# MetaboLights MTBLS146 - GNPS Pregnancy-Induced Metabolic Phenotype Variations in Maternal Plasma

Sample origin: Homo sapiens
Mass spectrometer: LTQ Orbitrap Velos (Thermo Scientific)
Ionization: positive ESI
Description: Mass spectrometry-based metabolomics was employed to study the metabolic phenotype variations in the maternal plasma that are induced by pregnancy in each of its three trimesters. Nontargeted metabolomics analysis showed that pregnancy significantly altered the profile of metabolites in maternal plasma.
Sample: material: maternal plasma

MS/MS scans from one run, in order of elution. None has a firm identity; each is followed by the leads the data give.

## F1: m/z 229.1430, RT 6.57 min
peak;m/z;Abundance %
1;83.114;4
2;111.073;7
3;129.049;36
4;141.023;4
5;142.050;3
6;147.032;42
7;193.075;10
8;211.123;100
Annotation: Ion formula probably C12H21O4+. A better scan would help confirm this. Much of the strong signal is not assigned to this ion.

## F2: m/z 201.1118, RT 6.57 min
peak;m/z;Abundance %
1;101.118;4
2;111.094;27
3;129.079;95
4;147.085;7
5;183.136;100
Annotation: Ion formula probably C10H17O4+. A better scan would help confirm this. Much of the strong signal is not assigned to this ion.

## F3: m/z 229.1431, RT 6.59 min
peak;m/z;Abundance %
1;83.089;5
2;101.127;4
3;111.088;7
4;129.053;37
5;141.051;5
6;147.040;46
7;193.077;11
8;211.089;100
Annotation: Ion formula probably C12H21O4+. A better scan would help confirm this. Much of the strong signal is not assigned to this ion.

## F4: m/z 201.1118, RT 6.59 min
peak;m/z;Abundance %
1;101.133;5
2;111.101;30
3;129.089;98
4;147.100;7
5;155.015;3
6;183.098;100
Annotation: Ion formula probably C10H17O4+. A better scan would help confirm this.

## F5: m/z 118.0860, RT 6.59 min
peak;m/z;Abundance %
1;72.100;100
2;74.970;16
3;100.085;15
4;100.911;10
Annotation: Ion formula probably C5H12NO2+. Much of the strong signal is not assigned to this ion.

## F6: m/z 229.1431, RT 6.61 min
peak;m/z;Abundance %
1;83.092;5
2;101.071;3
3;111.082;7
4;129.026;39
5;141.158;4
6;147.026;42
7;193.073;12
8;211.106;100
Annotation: Ion formula probably C12H21O4+. A better scan would help confirm this. Much of the strong signal is not assigned to this ion.

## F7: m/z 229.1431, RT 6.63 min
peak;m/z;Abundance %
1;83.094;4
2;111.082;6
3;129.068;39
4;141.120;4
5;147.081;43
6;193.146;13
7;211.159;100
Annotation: Ion formula probably C12H21O4+. A better scan would help confirm this. Much of the strong signal is not assigned to this ion.

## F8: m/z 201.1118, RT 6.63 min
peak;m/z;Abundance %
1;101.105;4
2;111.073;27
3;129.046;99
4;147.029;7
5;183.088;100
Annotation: Ion formula probably C10H17O4+. A better scan would help confirm this. Much of the strong signal is not assigned to this ion.

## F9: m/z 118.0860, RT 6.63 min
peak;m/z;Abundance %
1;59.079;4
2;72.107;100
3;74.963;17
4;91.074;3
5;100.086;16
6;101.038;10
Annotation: Composition C5H12NO2+; not identified further. Much of the strong signal is not assigned to this ion.

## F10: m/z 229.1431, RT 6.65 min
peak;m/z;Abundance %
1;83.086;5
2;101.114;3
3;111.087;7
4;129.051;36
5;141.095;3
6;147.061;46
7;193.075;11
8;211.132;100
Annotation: Ion formula probably C12H21O4+. A better scan would help confirm this. Estimated probability 0.88.
Annotated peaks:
83.086 = C6H11+ (loss of C6H10O4)
211.132 = C12H19O3+ (loss of H2O)

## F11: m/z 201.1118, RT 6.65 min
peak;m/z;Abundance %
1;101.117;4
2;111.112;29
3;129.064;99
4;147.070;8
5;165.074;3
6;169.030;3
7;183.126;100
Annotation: Ion formula probably C10H17O4+. A better scan would help confirm this. Much of the strong signal is not assigned to this ion.

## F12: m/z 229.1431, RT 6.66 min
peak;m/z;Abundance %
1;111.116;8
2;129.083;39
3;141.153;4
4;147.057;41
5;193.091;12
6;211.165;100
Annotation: Ion formula probably C12H21O4+. A better scan would help confirm this. Much of the strong signal is not assigned to this ion.

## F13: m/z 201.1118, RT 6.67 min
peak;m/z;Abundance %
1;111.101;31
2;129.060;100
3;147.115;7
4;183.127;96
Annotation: Ion formula probably C10H17O4+. A better scan would help confirm this. Much of the strong signal is not assigned to this ion.

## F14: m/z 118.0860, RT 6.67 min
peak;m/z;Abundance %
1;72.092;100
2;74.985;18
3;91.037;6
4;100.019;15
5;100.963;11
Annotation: Ion formula probably C5H12NO2+. Much of the strong signal is not assigned to this ion.

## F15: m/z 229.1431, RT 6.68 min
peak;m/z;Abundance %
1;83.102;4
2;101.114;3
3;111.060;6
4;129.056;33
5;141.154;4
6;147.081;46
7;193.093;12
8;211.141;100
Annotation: Ion formula probably C12H21O4+. A better scan would help confirm this. Much of the strong signal is not assigned to this ion.

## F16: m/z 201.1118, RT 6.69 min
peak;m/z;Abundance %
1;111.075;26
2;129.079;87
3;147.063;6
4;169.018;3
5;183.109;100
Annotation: Ion formula probably C10H17O4+. A better scan would help confirm this. Much of the strong signal is not assigned to this ion.

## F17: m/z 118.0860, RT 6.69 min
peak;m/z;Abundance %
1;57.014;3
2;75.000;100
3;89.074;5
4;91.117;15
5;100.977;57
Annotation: Ion formula probably C5H12NO2+. Much of the strong signal is not assigned to this ion.

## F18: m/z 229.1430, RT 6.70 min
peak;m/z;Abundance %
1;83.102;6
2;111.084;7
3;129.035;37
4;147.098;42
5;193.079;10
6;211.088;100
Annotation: Ion formula probably C12H21O4+. A better scan would help confirm this. Much of the strong signal is not assigned to this ion.

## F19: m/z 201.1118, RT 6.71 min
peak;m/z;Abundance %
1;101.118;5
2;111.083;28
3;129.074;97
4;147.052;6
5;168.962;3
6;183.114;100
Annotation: Ion formula probably C10H17O4+. A better scan would help confirm this. Much of the strong signal is not assigned to this ion.
